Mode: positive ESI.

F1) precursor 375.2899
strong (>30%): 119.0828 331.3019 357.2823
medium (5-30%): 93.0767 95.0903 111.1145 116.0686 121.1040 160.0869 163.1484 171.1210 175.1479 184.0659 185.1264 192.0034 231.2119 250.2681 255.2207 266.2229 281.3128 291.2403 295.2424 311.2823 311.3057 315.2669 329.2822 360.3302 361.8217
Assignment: Ion formula probably C24H39O3+. Some main peaks are unassigned, so the spectrum may be mixed. Retention 579 s.

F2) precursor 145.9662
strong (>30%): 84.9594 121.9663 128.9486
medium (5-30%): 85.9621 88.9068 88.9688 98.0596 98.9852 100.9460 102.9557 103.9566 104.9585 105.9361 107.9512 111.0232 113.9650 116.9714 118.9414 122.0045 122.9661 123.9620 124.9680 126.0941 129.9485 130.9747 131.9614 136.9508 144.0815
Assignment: Likely inorganic or metal-containing ion. (p = 0.65). Retention 901 s.

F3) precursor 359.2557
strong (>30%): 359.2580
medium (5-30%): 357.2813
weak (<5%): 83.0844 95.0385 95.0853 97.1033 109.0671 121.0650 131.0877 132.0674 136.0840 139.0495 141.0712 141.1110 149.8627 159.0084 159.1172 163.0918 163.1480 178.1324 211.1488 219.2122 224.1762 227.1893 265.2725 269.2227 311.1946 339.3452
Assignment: The ion is C21H36NaO3+. This ion alone may not settle the call. Retention 586 s.

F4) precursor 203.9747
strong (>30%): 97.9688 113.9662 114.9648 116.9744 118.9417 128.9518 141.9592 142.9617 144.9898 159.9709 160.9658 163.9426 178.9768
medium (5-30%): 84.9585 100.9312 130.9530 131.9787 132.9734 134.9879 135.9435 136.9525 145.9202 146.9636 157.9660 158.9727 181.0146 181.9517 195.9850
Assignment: Likely inorganic or metal-containing ion. (p = 0.65). Retention 901 s.

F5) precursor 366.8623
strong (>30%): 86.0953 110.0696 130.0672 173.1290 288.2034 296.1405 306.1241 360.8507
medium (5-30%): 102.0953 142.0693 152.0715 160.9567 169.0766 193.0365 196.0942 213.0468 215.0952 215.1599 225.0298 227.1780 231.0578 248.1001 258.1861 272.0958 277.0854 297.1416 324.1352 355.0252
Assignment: Fragments with one fitting formula: 152.0715 C8H10NO2+. No confident formula. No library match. Retention 181 s.

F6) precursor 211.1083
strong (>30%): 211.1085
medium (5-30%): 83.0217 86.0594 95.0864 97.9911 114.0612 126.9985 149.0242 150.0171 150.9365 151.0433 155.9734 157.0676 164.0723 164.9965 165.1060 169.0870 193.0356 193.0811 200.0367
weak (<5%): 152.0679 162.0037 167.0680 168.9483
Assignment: Fragments with one fitting formula: 169.0870 C9H13O3+, 95.0864 C7H11+, 86.0594 C4H8NO+. No confident formula. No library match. Retention 105 s.

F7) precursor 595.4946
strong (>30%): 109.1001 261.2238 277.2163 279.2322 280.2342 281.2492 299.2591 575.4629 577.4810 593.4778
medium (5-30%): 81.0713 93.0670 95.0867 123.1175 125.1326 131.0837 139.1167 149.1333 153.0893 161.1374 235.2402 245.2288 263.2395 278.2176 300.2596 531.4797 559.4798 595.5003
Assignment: The ion is C36H67O6+. Retention 750 s.

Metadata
Source: Homo sapiens
Mass spectrometer: maXis 4G
Preparation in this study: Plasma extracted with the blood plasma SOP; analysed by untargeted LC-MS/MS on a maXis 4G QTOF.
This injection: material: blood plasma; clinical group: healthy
Dataset: Nobel twin study blood plasma
